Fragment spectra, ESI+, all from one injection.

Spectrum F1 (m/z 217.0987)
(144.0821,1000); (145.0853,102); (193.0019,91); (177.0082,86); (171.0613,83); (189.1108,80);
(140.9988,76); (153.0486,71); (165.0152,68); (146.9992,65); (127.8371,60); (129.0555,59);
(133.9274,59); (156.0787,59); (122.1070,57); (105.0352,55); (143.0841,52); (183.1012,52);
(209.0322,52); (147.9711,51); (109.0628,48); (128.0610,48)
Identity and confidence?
Low-mass fragments fit 144.0821 C10H10N+. Retention time: 198 s.

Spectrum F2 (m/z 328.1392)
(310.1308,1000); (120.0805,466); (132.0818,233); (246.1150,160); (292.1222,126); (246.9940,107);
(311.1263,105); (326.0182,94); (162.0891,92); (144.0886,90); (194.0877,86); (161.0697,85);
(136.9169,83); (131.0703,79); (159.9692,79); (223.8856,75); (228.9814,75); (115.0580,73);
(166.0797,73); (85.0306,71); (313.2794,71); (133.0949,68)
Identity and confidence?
Neutral losses: H2O to 310.1308. Ion C15H22NO7+, likely [M+H]+ of C15H21NO7; structure open. Estimated probability 0.72. Retention time: 92 s.

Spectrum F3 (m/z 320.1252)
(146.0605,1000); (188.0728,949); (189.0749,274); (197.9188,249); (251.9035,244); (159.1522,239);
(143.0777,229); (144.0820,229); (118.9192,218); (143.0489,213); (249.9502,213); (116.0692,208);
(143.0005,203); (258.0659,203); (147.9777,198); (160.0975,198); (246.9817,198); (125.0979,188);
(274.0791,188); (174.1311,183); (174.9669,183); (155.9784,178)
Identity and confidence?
Low-mass fragments fit 144.0820 C10H10N+. Retention time: 208 s.

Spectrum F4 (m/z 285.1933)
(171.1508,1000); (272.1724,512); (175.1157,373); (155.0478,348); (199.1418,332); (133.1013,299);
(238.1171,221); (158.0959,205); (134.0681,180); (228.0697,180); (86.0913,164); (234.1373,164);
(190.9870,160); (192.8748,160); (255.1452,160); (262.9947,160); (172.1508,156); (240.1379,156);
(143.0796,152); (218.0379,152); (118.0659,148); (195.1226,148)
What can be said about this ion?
Neutral losses: C2H7N to 240.1379. Low-mass fragments fit 171.1508 C9H19N2O+, 133.1013 C10H13+, 118.0659 C8H8N+. Retention time: 202 s.

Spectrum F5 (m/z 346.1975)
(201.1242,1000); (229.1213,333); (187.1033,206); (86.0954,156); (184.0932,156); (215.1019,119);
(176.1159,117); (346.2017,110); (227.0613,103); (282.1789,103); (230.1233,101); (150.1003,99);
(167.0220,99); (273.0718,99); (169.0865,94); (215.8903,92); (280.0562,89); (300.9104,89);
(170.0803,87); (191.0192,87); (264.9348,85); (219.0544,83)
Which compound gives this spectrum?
Main product ions: 201.1242 C9H17N2O3+, 184.0932 C4H14N3O5+, 169.0865 C9H13O3+. Best ion formula, uncertain: C15H28N3O6+. Estimated probability 0.54. Retention time: 224 s.
Structure candidates for C15H27N3O6 [M+H]+, most likely first: Leu-Asp-Val, CC(C)CC(N)C(=O)NC(CC(=O)O)C(=O)NC(C(=O)O)C(C)C: 0.22 | Asp-Leu-Val, CC(C)CC(NC(=O)C(N)CC(=O)O)C(=O)NC(C(=O)O)C(C)C: 0.06 | Asp-Ile-Val, CCC(C)C(NC(=O)C(N)CC(=O)O)C(=O)NC(C(=O)O)C(C)C: 0.04 | other: 0.68

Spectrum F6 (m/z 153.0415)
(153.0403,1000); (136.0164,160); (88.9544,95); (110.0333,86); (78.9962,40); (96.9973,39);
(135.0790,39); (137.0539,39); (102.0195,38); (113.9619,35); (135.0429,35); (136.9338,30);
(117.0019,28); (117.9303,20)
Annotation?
Neutral losses: NH3 to 136.0164. Best ion formula, uncertain: C5H5N4O2+. This scan alone may not settle the call. Retention time: 99 s.

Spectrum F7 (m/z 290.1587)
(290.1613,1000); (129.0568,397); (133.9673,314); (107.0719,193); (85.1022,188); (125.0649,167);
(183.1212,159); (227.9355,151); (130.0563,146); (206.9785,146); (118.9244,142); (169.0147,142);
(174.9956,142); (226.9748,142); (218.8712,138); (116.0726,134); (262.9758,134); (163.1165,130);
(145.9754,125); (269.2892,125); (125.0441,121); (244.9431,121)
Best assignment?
Low-mass fragments fit 85.1022 C6H13+. Retention time: 147 s.

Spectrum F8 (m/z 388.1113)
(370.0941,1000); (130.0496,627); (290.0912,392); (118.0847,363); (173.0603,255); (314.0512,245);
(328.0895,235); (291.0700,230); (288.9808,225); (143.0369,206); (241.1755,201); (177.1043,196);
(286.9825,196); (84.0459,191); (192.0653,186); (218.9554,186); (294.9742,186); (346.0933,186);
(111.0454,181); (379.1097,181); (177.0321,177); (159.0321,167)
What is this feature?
Low-mass fragments fit 111.0454 C6H7O2+. Retention time: 60 s.

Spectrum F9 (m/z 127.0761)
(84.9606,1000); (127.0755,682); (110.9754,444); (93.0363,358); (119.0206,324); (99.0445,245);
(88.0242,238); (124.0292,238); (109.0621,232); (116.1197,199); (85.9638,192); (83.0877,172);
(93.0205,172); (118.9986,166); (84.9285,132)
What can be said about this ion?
Neutral losses: C2H4 to 99.0445, CO2 to 83.0877. Best ion formula, uncertain: C7H11O2+. Possibly formed in the source. Some main peaks are unassigned, so the spectrum may be mixed. Retention time: 226 s.

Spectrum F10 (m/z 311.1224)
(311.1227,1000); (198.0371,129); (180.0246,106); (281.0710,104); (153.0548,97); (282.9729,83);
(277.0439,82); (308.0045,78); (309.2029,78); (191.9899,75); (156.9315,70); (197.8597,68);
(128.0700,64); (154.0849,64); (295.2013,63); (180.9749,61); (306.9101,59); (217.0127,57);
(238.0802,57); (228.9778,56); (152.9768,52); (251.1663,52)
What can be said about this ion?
Best ion formula, uncertain: C12H20N2NaO6+. This ion alone may not settle the call. Retention time: 218 s.

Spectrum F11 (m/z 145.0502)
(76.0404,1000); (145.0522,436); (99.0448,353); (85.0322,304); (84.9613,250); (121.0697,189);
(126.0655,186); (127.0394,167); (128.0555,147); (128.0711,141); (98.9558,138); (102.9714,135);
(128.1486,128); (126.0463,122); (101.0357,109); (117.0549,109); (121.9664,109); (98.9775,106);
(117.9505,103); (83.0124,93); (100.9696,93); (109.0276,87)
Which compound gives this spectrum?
Neutral losses: H2O to 127.0394, CO to 117.0549, CH2O2 to 99.0448. Best ion formula, uncertain: C6H9O4+. This scan alone may not settle the call. Some main peaks are unassigned, so the spectrum may be mixed. Retention time: 59 s.

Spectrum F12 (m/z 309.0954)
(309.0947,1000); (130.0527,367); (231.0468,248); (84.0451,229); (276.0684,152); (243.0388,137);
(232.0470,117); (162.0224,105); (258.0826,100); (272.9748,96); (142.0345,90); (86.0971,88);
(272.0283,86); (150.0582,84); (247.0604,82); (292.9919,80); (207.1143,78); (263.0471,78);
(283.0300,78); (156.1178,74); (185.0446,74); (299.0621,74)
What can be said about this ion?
Low-mass fragments fit 86.0971 C5H12N+, 84.0451 C4H6NO+. Often a marker: 86.0971 (leucine or isoleucine immonium), 84.0451 (glutamate or glutamine fragment); isomers are possible. Retention time: 188 s.

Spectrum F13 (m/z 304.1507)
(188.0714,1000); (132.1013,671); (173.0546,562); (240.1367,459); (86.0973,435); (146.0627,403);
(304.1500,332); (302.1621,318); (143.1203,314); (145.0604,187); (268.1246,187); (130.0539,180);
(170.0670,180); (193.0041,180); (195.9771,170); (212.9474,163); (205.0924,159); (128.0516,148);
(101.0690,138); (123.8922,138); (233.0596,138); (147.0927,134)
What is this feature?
Neutral losses: CH2O2 + H2O to 240.1367. Low-mass fragments fit 147.0927 C9H11N2+, 86.0973 C5H12N+. Often a marker: 86.0973 (leucine or isoleucine immonium); isomers are possible. Retention time: 173 s.

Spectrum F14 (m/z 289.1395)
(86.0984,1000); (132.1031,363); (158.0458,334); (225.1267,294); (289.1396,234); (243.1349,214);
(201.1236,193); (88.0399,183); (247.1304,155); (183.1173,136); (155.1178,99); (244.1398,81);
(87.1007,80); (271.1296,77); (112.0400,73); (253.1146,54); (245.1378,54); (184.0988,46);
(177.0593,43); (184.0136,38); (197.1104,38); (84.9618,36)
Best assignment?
Neutral losses: C2H2O to 247.1304, CH2O2 to 243.1349. Ion C12H21N2O6+, likely [M+H]+ of C12H20N2O6; structure open. Class: Carboxylic acids and derivatives. This scan alone may not settle the call. Estimated probability 0.79. Retention time: 218 s.

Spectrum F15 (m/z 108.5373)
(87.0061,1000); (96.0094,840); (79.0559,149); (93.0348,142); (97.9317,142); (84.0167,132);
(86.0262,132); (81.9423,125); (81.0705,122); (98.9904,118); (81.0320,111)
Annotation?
No confident match or formula. Retention time: 221 s.

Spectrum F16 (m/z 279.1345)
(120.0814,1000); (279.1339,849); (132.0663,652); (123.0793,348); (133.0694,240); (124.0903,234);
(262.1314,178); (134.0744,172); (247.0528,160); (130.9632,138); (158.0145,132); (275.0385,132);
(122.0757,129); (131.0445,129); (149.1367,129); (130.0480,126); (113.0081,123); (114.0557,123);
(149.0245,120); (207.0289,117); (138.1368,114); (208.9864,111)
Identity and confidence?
Low-mass fragments fit 132.0663 C5H10NO3+, 120.0814 C8H10N+, 114.0557 C5H8NO2+. Often a marker: 120.0814 (phenylalanine immonium); isomers are possible. Retention time: 180 s.

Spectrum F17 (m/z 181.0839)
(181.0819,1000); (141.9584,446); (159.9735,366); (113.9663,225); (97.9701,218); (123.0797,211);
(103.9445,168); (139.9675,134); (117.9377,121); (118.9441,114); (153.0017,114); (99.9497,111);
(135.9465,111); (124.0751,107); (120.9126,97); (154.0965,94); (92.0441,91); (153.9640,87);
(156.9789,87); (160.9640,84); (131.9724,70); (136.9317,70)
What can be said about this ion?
Likely inorganic or metal-containing ion. This scan alone may not settle the call. Estimated probability 0.78. Retention time: 95 s.

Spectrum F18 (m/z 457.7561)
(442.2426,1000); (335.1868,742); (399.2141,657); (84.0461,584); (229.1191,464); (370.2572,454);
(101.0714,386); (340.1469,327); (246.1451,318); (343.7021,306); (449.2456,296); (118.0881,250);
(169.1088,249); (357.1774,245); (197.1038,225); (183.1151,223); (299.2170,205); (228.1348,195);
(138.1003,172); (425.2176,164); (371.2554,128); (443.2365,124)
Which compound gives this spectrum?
Low-mass fragments fit 169.1088 C7H13N4O+, 101.0714 C4H9N2O+. Retention time: 225 s.

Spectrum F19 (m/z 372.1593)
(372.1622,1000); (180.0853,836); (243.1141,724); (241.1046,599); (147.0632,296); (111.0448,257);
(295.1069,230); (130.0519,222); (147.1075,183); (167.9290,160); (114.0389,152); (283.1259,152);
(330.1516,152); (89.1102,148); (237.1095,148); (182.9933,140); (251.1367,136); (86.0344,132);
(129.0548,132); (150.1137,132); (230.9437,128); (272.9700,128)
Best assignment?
Neutral losses: C2H2O to 330.1516. Low-mass fragments fit 150.1137 C6H16NO3+, 111.0448 C6H7O2+. Retention time: 223 s.

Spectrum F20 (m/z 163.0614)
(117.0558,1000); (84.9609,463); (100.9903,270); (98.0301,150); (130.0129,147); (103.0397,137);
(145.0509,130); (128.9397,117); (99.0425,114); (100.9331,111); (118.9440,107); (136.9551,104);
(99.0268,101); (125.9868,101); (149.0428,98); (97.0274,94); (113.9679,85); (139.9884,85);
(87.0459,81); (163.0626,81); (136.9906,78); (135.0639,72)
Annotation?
Neutral losses: H2O to 145.0509, CH2O2 to 117.0558, C2H4O2 to 103.0397. Low-mass fragments fit 117.0558 C5H9O3+, 103.0397 C4H7O3+. Retention time: 83 s.

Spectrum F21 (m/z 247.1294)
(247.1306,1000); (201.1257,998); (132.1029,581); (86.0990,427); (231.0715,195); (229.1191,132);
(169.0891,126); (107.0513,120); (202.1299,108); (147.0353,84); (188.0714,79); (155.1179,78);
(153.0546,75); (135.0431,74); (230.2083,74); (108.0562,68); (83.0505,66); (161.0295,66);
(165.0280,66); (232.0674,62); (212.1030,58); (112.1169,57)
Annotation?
Neutral losses: H2O to 229.1191, CH2O2 to 201.1257. Fragment formulas: 229.1191 C10H17N2O4+, 132.1029 C6H14NO2+. Best ion formula, uncertain: C10H19N2O5+. Retention time: 179 s.

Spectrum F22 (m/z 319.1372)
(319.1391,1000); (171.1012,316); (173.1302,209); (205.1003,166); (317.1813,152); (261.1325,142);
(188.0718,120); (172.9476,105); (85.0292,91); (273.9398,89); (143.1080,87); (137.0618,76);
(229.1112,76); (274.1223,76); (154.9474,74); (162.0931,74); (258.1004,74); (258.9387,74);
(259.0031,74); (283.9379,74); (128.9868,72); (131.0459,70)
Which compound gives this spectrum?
Low-mass fragments fit 143.1080 C8H15O2+, 85.0292 C4H5O2+. Retention time: 209 s.

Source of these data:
Source: Mus musculus
MS platform: maXis 4G
Setting: germ-free
Extract: methanol
Material: peripheral blood plasma
Dose: undiluted
Data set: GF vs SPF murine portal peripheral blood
